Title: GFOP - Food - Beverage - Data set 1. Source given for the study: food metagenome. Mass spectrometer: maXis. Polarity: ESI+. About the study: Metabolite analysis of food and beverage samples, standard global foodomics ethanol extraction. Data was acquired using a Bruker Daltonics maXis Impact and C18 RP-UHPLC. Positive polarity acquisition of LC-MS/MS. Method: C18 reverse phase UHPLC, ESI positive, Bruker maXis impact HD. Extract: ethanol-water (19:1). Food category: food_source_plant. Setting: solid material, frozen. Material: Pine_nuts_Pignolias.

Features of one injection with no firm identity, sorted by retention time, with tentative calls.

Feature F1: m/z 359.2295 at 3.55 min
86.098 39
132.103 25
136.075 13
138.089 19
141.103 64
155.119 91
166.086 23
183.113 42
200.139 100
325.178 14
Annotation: Likely formula C16H30N4O5 ([M+H]+, ion C16H31N4O5+). Likely class: Polypeptides.
Possible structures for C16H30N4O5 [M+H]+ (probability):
Asn-Leu-Leu, CC(C)CC(NC(=O)C(CC(C)C)NC(=O)C(N)CC(N)=O)C(=O)O (0.30)
none of these (0.70)
Fragment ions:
200.139: C9H18N3O2+
183.113: C9H15N2O2+
155.119: C8H15N2O+
141.103: C7H13N2O+
138.089: C6H10N4+•
132.103: C6H14NO2+
86.098: C5H12N+

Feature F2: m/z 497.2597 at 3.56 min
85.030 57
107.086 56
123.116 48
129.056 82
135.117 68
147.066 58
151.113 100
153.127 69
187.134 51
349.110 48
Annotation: Ion formula probably C22H41O12+. Likely class: Fatty Acyls.
Fragment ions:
187.134: C10H19O3+
153.127: C10H17O+
151.113: C10H15O+
147.066: C6H11O4+
135.117: C10H15+
129.056: C6H9O3+
123.116: C9H15+
107.086: C8H11+

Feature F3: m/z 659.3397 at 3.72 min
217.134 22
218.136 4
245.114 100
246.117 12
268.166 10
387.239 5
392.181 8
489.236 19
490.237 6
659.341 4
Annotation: Likely CC(NC(=O)C(N)C(C)C)C(=O)N1CCCC1C(=O)NC(Cc1ccccc1)C(=O)N1CCCC1C(=O)NC(CCC(=O)O)C(=O)O or a close isomer (C32H46N6O9, [M+H]+). Likely class: Carboxylic acids and derivatives.
Possible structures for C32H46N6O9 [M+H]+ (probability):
CC(NC(=O)C(N)C(C)C)C(=O)N1CCCC1C(=O)NC(Cc1ccccc1)C(=O)N1CCCC1C(=O)NC(CCC(=O)O)C(=O)O (0.80)
none of these (0.20)
Fragment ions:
659.341: precursor
489.236: C24H33N4O7+
268.166: C13H22N3O3+
217.134: C13H17N2O+

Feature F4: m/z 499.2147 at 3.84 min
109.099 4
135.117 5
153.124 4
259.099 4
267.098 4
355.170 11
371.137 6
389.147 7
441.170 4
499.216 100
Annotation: No annotation.

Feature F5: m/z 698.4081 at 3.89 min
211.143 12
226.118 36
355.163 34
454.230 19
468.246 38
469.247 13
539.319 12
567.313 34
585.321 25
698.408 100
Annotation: Likely formula C32H55N7O10 ([M+H]+, ion C32H56N7O10+). Likely class: Carboxylic acids and derivatives. This scan alone may not settle the call.
Fragment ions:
698.408: precursor
585.321: C30H43N5O7+•
567.313: C26H43N6O8+
469.247: C24H37O9+
468.246: C21H34N5O7+
211.143: C9H17N5O+•

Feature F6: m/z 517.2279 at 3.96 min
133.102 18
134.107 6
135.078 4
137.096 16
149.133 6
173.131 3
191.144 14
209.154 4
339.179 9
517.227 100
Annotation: Likely formula C24H36O12 ([M+H]+, ion C24H37O12+). Likely class: Fatty Acyls.
Fragment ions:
517.227: precursor
339.179: C18H27O6+
209.154: C13H21O2+
191.144: C13H19O+
149.133: C11H17+
137.096: C9H13O+
133.102: C10H13+

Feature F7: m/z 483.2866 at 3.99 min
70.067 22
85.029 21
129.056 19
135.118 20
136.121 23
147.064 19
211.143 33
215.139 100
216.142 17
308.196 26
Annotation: By mass alone: 135.118 C10H15+, 85.029 C4H5O2+, 70.067 C4H8N+. Commonly read as 70.067 (proline immonium), though other structures fit.

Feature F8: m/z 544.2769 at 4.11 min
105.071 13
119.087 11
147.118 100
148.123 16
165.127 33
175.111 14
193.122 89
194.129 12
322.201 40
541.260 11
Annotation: Ion formula probably C26H42NO11+.
Fragment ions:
322.201: C18H28NO4+
194.129: C12H18O2+•
193.122: C12H17O2+
175.111: C12H15O+
165.127: C11H17O+
147.118: C11H15+
119.087: C9H11+
105.071: C8H9+

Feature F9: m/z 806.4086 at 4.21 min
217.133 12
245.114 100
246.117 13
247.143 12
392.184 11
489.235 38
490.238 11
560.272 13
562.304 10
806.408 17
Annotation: Tentatively CC(NC(=O)C(NC(=O)C(N)Cc1ccccc1)C(C)C)C(=O)N1CCCC1C(=O)NC(Cc1ccccc1)C(=O)N1CCCC1C(=O)NC(CCC(=O)O)C(=O)O or a related isomer (C41H55N7O10, [M+H]+). Likely class: Carboxylic acids and derivatives. This scan alone may not settle the call.
Possible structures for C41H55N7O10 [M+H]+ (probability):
CC(NC(=O)C(NC(=O)C(N)Cc1ccccc1)C(C)C)C(=O)N1CCCC1C(=O)NC(Cc1ccccc1)C(=O)N1CCCC1C(=O)NC(CCC(=O)O)C(=O)O (0.54)
none of these (0.46)
Fragment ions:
806.408: precursor
217.133: C13H17N2O+

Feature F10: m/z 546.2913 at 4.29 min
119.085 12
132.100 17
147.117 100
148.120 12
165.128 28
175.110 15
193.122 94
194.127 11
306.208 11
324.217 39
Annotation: Likely formula C26H43NO11 ([M+H]+, ion C26H44NO11+).
Fragment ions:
324.217: C18H30NO4+
306.208: C18H28NO3+
193.122: C12H17O2+
165.128: C11H17O+
147.117: C11H15+
119.085: C9H11+

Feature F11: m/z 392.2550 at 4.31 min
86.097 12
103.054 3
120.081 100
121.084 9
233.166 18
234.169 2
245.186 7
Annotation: Tentatively Phe-Leu-Ile, CCC(C)C(NC(=O)C(CC(C)C)NC(=O)C(N)Cc1ccccc1)C(=O)O or a related isomer (C21H33N3O4, [M+H]+). Likely class: Polypeptides.
Fragment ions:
245.186: C12H25N2O3+
233.166: C14H21N2O+
120.081: C8H10N+
86.097: C5H12N+

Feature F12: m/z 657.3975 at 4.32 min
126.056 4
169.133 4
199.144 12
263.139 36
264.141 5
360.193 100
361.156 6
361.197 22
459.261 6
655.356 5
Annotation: Likely CC(C)C(N)C(=O)NC(C(=O)NC(C(=O)N1CCCC1C(=O)N1CCCC1C(=O)NC(Cc1ccccc1)C(=O)O)C(C)C)C(C)C or a close isomer (C34H52N6O7, [M+H]+).
Possible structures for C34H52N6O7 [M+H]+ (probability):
CC(C)C(N)C(=O)NC(C(=O)NC(C(=O)N1CCCC1C(=O)N1CCCC1C(=O)NC(Cc1ccccc1)C(=O)O)C(C)C)C(C)C (0.72)
none of these (0.28)
Fragment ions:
361.156: C22H21N2O3+
360.193: C19H26N3O4+
263.139: C14H19N2O3+
199.144: C10H19N2O2+

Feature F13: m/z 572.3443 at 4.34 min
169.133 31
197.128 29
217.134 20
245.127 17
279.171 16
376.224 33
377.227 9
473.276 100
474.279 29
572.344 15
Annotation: Tentatively CC(C)CC(NC(=O)C(Cc1ccccc1)NC(=O)C1CCCN1C(=O)C1CCCN1C(=O)C(N)C(C)C)C(=O)O or a related isomer (C30H45N5O6, [M+H]+). Likely class: Polypeptides.
Possible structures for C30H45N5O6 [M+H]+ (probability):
CC(C)CC(NC(=O)C(Cc1ccccc1)NC(=O)C1CCCN1C(=O)C1CCCN1C(=O)C(N)C(C)C)C(=O)O (0.55)
CCC(C)C(NC(=O)C(Cc1ccccc1)NC(=O)C1CCCN1C(=O)C1CCCN1C(=O)C(N)C(C)C)C(=O)O (in silico) (0.05)
none of these (0.40)
Fragment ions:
572.344: precursor
473.276: C25H37N4O5+ (loss of C5H9NO)
376.224: C20H30N3O4+
279.171: C15H23N2O3+
217.134: C13H17N2O+
197.128: C10H17N2O2+
169.133: C9H17N2O+

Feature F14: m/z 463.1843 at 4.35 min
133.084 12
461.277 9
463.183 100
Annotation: The ion is C24H28N2NaO6+. This ion alone may not settle the call.

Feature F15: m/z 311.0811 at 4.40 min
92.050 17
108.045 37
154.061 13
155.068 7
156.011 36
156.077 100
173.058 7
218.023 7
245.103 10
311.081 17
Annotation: [M+H]+ of C12H14N4O4S, probably Sulfadimethoxine, COc1cc(NS(=O)(=O)c2ccc(N)cc2)nc(OC)n1. Likely class: Benzene and substituted derivatives.
Possible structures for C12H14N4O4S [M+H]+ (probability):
Sulfadimethoxine, COc1cc(NS(=O)(=O)c2ccc(N)cc2)nc(OC)n1 (0.79)
sulphamoprine, COc1cc(OC)nc(NS(=O)(=O)c2ccc(N)cc2)n1 (0.09)
Sulfadoxine, COc1ncnc(NS(=O)(=O)c2ccc(N)cc2)c1OC (0.05)
none of these (0.07)
Fragment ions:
311.081: precursor
245.103: C12H13N4O2+ (loss of H2O2S)
218.023: C6H8N3O4S+ from *S(=O)(=O)Nc1cc(OC)nc(OC)n1
156.077: C6H10N3O2+ from *Nc1cc(OC)nc(OC)n1
156.011: C6H6NO2S+ from *S(=O)(=O)c1ccc(N)cc1
154.061: C6H8N3O2+ from *Nc1cc(OC)nc(OC)n1
108.045: C6H6NO+
92.050: C6H6N+ from *c1ccc(N)cc1

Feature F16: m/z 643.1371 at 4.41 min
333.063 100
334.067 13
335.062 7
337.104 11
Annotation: Ion formula probably C24H28N8NaO8S2+.

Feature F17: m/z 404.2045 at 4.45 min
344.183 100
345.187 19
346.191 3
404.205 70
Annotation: Ion formula probably C20H31NNaO6+.
Fragment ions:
404.205: precursor
344.183: C18H27NNaO4+ (loss of C2H4O2)

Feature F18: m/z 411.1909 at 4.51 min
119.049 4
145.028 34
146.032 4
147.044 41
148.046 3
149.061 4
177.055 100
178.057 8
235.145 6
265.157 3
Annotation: [M+H]+ of C23H26N2O5, probably COc1cc(C=CC(=O)NCCCCNC(=O)C=Cc2ccc(O)cc2)ccc1O. Likely class: Cinnamic acids and derivatives.
Possible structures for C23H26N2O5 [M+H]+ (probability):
COc1cc(C=CC(=O)NCCCCNC(=O)C=Cc2ccc(O)cc2)ccc1O (0.72)
Coumaroyl feruloylputrescine, COc1cc(C=CC(=O)N(CCCCN)C(=O)C=Cc2ccc(O)cc2)ccc1O (0.04)
none of these (0.24)
Fragment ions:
235.145: C13H19N2O2+ from *NCCCCNC(=O)C=Cc1ccc(O)cc1
177.055: C10H9O3+ feruloyl acylium
147.044: C9H7O2+ coumaroyl acylium
145.028: C9H5O2+

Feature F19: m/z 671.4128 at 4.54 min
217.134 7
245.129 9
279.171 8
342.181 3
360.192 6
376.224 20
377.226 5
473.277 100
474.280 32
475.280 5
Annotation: Tentatively CC(C)CC(NC(=O)C(Cc1ccccc1)NC(=O)C1CCCN1C(=O)C1CCCN1C(=O)C(NC(=O)C(N)C(C)C)C(C)C)C(=O)O or a related isomer (C35H54N6O7, [M+H]+). Likely class: Polypeptides.
Possible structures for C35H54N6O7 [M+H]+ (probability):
CC(C)CC(NC(=O)C(Cc1ccccc1)NC(=O)C1CCCN1C(=O)C1CCCN1C(=O)C(NC(=O)C(N)C(C)C)C(C)C)C(=O)O (0.58)
CCC(C)C(NC(=O)C(Cc1ccccc1)NC(=O)C1CCCN1C(=O)C1CCCN1C(=O)C(NC(=O)C(N)C(C)C)C(C)C)C(=O)O (in silico) (0.05)
none of these (0.37)
Fragment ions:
376.224: C20H30N3O4+
360.192: C19H26N3O4+
279.171: C15H23N2O3+
245.129: C14H17N2O2+
217.134: C13H17N2O+

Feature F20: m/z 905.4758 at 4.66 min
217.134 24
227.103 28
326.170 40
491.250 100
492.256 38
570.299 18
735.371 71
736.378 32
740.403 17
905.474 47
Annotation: Likely CC(NC(=O)C(N)C(C)C)C(=O)N1CCCC1C(=O)NC(Cc1ccccc1)C(=O)N1CCCC1C(=O)NC(CCC(=O)O)C(=O)NC(C(=O)NC(Cc1ccccc1)C(=O)O)C(C)C or a close isomer (C46H64N8O11, [M+H]+). Likely class: Carboxylic acids and derivatives.
Possible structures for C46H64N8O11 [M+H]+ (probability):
CC(NC(=O)C(N)C(C)C)C(=O)N1CCCC1C(=O)NC(Cc1ccccc1)C(=O)N1CCCC1C(=O)NC(CCC(=O)O)C(=O)NC(C(=O)NC(Cc1ccccc1)C(=O)O)C(C)C (0.78)
none of these (0.22)
Fragment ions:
905.474: precursor
736.378: C40H54N3O10+
570.299: C34H40N3O5+
217.134: C13H17N2O+

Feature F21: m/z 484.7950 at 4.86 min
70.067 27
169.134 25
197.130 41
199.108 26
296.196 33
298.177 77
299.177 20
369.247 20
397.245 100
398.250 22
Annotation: Not annotated.

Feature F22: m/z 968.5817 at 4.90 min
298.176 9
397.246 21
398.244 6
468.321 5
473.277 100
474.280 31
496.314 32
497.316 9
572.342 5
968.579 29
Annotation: Tentatively CC(C)CC(NC(=O)C(Cc1ccccc1)NC(=O)C1CCCN1C(=O)C1CCCN1C(=O)C(NC(=O)C(NC(=O)C(NC(=O)C1CCCN1C(=O)C(N)C(C)O)C(C)C)C(C)C)C(C)C)C(=O)O or a related isomer (C49H77N9O11, [M+H]+). Likely class: Polypeptides.
Possible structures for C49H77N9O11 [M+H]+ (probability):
CC(C)CC(NC(=O)C(Cc1ccccc1)NC(=O)C1CCCN1C(=O)C1CCCN1C(=O)C(NC(=O)C(NC(=O)C(NC(=O)C1CCCN1C(=O)C(N)C(C)O)C(C)C)C(C)C)C(C)C)C(=O)O (0.38)
none of these (0.62)

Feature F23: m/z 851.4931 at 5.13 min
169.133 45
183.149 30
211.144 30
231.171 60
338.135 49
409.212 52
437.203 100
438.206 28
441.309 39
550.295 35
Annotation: Unknown.

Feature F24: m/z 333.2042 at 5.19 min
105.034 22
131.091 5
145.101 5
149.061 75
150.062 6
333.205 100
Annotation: Ion formula probably C20H29O4+. This scan alone may not settle the call.

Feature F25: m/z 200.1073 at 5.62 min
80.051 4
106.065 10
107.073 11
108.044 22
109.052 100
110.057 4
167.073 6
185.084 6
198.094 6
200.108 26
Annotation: Tentatively 3-(4-methylanilino)phenol, Cc1ccc(Nc2cccc(O)c2)cc1 or a related isomer (C13H13NO, [M+H]+). Likely class: Benzene and substituted derivatives.
Fragment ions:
200.108: precursor
109.052: C6H7NO+•
108.044: C6H6NO+ (loss of C7H8)
107.073: C7H9N+•
106.065: C7H8N+ (loss of C6H6O)

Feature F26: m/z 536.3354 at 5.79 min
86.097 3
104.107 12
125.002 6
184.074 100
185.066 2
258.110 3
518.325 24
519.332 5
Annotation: A weak lead: LPC 18:2;O, C26H50NO8P, [M+H]+.
Fragment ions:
518.325: C26H49NO7P+ (loss of H2O)
184.074: C5H15NO4P+
104.107: C5H14NO+

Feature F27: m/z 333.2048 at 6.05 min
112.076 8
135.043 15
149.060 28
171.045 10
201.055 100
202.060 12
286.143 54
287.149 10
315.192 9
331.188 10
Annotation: Ion formula probably C20H29O4+. This scan alone may not settle the call. Much of the strong signal is not assigned to this ion.

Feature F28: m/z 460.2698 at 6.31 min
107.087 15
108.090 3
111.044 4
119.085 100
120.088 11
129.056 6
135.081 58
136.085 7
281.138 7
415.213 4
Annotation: By mass alone: 119.085 C9H11+, 107.087 C8H11+. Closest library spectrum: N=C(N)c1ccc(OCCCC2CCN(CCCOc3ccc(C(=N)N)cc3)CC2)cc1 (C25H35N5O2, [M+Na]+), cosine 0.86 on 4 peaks; too weak to name it.

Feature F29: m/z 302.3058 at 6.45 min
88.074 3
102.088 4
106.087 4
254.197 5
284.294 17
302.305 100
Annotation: Likely formula C18H39NO2 ([M+H]+, ion C18H40NO2+).
Possible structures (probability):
2,2'-(Tetradecylimino)diethanol, CCCCCCCCCCCCCCN(CCO)CCO as [M+H]+ (0.08)
stearic acid, CCCCCCCCCCCCCCCCCC(=O)O as [M+NH4]+ (0.04)
none of these (0.88)
Fragment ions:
302.305: precursor
284.294: C18H38NO+ (loss of H2O)
106.087: C4H12NO2+

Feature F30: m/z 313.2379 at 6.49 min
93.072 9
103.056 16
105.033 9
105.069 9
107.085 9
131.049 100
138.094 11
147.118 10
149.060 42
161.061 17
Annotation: Ion formula probably C18H33O4+.
Fragment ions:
149.060: C9H9O2+
147.118: C11H15+
131.049: C9H7O+
105.069: C8H9+
105.033: C7H5O+
103.056: C8H7+
